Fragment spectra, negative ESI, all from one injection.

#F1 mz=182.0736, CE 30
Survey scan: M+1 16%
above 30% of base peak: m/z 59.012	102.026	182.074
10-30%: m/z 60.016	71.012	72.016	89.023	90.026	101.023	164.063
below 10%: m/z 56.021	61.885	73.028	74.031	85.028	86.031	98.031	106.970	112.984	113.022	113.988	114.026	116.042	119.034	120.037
The ion is C6H13O6-. What was isolated is the M+1 isotope of that ion. Elutes at 472 s.

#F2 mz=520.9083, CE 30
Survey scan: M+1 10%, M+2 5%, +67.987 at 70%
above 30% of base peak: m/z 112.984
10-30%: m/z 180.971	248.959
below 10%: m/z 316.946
Reads as inorganic or metal-containing ion. Estimated probability 0.80. Elutes at 472 s.

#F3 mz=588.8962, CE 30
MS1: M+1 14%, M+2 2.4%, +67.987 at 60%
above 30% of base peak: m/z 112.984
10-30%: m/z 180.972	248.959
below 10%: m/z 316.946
Reads as inorganic or metal-containing ion. Estimated probability 0.80. Elutes at 472 s.

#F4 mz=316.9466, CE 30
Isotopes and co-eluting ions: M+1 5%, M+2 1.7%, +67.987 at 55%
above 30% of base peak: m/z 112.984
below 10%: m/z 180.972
Likely salt cluster ion: C5HO6F6Na2-. Estimated probability 0.95. Elutes at 474 s.

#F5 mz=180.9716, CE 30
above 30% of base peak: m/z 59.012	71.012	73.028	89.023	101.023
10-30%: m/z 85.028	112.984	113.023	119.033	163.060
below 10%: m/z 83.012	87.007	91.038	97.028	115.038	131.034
Ranked ion formulas (unconfirmed): C4H6O4PS- 0.27. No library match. The spectrum may be mixed. Elutes at 474 s.

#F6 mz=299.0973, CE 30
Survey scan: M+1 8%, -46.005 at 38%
above 30% of base peak: m/z 253.092 [C9H17O8- (CH2O2 lost)]
10-30%: m/z 138.878	187.107	219.805	231.133
Ion formula probably C10H19O10-. Estimated probability 0.52. Elutes at 474 s.

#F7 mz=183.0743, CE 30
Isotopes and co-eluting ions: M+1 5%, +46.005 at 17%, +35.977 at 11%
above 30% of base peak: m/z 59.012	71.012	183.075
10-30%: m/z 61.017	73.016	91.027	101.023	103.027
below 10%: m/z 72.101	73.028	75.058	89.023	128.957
Fragments with one fitting formula: 89.023 C3H5O3-, 73.028 C3H5O2-, 71.012 C3H3O2-, 59.012 C2H3O2-. Formula: undetermined. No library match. Elutes at 475 s.

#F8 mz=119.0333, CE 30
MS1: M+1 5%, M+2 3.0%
above 30% of base peak: m/z 59.012 [C2H3O2- (C2H4O2 lost)]	71.012 [C3H3O2- (CH4O2 lost)]
below 10%: m/z 53.342	54.203	63.754	68.618	70.817	82.679	102.322
The ion is C4H7O4-. Estimated probability 0.92. Elutes at 476 s.

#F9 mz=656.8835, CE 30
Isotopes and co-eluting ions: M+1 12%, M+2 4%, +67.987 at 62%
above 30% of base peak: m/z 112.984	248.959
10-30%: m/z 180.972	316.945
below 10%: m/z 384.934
Reads as inorganic or metal-containing ion. Estimated probability 0.80. Elutes at 477 s.

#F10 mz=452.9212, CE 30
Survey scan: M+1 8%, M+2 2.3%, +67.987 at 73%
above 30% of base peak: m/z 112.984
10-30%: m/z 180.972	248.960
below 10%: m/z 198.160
Reads as inorganic or metal-containing ion. Estimated probability 0.80. Elutes at 478 s.

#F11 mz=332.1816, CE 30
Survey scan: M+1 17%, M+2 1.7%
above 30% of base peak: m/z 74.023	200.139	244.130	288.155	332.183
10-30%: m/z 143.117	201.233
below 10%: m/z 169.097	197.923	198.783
Neutral losses: C5H8O4 to 200.139. Fragments with one fitting formula: 74.023 C2H4NO2-. Ranked ion formulas (unconfirmed): C14H26N3O6- 0.42. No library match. Elutes at 481 s.

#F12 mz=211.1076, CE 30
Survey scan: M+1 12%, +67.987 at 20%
above 30% of base peak: m/z 211.108 [C10H15N2O3- precursor]
10-30%: m/z 66.033 [C4H4N- (C6H11NO3 lost)]	114.055 [C5H8NO2- (C5H7NO lost)]
below 10%: m/z 148.111
C10H15N2O3-; most likely C10H16N2O3 as [M-H]-. No structure assigned. Estimated probability 0.78. Elutes at 481 s.
Candidates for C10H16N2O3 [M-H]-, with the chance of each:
  Pro-Pro, O=C(O)C1CCCN1C(=O)C1CCCN1 0.35
  CC1CC1NC(=O)NC(C(=O)O)C1CC1 0.04
  2-(cyclobutylcarbamoylamino)-2-cyclopropylacetic acid, O=C(NC1CCC1)NC(C(=O)O)C1CC1 0.03
  other 0.58

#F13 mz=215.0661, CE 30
above 30% of base peak: m/z 141.065 [C6H9N2O2- (C2H2O3 lost)]	153.065 [C7H9N2O2- (CH2O3 lost)]	185.055 [C7H9N2O4- (CH2O lost)]
10-30%: m/z 82.028 [C4H4NO- (C4H7NO4 lost)]	128.034 [C5H6NO3- (C3H5NO2 lost)]	171.076 [C7H11N2O3- (CO2 lost)]	215.067 [C8H11N2O5- precursor]
below 10%: m/z 85.039	87.007	167.044
[M-H]- of C8H12N2O5; probably O=C1CCC(C(=O)NC(CO)C(=O)O)N1 or a near isomer. Likely class: Carboxylic acids and derivatives. Estimated probability 0.72. The spectrum may be mixed. Elutes at 482 s.
Candidates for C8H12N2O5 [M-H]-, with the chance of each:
  O=C1CCC(C(=O)NC(CO)C(=O)O)N1 0.72
  other 0.28

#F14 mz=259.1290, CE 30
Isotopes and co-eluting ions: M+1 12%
above 30% of base peak: m/z 128.034 [C5H6NO3- (C6H13NO2 lost)]	130.086 [C6H12NO2- (C5H7NO3 lost)]	215.139 [C10H19N2O3- (CO2 lost)]	241.118 [C11H17N2O4- (H2O lost)]	259.129 [C11H19N2O5- precursor]
10-30%: m/z 102.054 [C4H8NO2- (C7H11NO3 lost)]	129.102 [C6H13N2O- (C5H6O4 lost)]	171.149 [C9H19N2O- (C2O4 lost)]	197.129 [C10H17N2O2- (CH2O3 lost)]
below 10%: m/z 85.028	125.027	125.151	146.044	154.122
[M-H]- of C11H20N2O5; a weak lead is Leu-Glu, CC(C)CC(N)C(=O)NC(CCC(=O)O)C(=O)O or something close to it. Estimated probability 0.69. Elutes at 483 s.
Candidates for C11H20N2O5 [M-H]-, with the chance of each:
  Leu-Glu, CC(C)CC(N)C(=O)NC(CCC(=O)O)C(=O)O 0.10
  Isoleucylglutamate, CCC(C)C(N)C(=O)NC(CCC(=O)O)C(=O)O 0.07
  other 0.83

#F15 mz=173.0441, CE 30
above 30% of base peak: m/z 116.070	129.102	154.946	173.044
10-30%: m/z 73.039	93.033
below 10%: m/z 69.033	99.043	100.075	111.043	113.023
The ion is C7H9O5-. Possibly formed in the source. Much of the strong signal is not assigned to this ion. The spectrum may be mixed. Elutes at 483 s.

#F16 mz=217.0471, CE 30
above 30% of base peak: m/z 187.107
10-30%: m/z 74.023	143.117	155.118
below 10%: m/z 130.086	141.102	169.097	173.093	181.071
The ion is C6H14ClO6-. Much of the strong signal is not assigned to this ion. The spectrum may be mixed. Elutes at 483 s.

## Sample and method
Instrument: Thermo Q Exactive Plus Orbitrap
Preparation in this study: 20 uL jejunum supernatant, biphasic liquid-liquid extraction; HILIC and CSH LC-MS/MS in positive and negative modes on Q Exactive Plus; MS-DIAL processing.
Method: HILIC, negative mode
Run type: pooled QC
This injection: material: Jejunum
Dataset: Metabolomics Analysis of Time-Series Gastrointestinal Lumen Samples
